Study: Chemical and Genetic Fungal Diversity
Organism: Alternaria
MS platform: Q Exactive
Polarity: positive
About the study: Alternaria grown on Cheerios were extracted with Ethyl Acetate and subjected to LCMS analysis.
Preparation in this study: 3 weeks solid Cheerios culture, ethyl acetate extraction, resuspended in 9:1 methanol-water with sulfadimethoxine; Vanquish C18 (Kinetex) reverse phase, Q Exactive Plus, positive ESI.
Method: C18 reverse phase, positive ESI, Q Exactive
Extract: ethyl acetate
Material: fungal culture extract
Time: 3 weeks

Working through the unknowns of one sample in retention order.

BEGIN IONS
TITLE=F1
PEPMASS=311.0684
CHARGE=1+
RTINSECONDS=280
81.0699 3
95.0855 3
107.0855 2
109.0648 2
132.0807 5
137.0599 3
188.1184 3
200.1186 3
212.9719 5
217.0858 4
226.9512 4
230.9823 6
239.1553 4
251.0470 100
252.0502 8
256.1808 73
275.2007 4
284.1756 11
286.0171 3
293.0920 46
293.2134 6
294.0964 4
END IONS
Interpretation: Losses from the precursor: C2H4O2 to 251.0470. Fragments with one fitting formula: 132.0807 C9H10N+. No confident formula. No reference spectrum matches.

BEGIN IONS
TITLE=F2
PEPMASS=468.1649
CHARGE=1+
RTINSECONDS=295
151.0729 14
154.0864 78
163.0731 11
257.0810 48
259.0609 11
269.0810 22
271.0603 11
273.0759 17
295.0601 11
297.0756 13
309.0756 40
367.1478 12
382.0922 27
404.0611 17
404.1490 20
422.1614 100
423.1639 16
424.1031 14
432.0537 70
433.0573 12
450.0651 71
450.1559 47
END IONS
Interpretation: C25H26NO8+; most likely C25H25NO8 as [M+H]+. No structure assigned.
Peak formulas, by exact mass: 450.1559 = C25H24NO7+ loss of H2O; 424.1031 = C22H18NO8+ loss of C3H8; 422.1614 = C24H24NO6+ loss of CH2O2; 404.1490 = C24H22NO5+ loss of CH2O2 + H2O; 382.0922 = C20H16NO7+ loss of C5H10O; 309.0756 = C18H13O5+; 297.0756 = C17H13O5+; 295.0601 = C17H11O5+; 273.0759 = C15H13O5+; 271.0603 = C15H11O5+; 269.0810 = C16H13O4+; 259.0609 = C14H11O5+; 257.0810 = C15H13O4+; 154.0864 = C8H12NO2+

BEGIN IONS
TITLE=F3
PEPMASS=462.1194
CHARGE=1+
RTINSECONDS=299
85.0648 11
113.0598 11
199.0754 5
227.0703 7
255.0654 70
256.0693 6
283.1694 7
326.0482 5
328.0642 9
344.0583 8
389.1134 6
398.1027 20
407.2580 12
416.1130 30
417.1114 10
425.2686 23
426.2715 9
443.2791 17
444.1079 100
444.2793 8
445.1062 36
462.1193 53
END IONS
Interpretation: Losses from the precursor: H2O to 444.1079, CH2O2 to 416.1130, CH2O2 + H2O to 398.1027. Fragments with one fitting formula: 113.0598 C6H9O2+, 85.0648 C5H9O+. No confident formula. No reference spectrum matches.
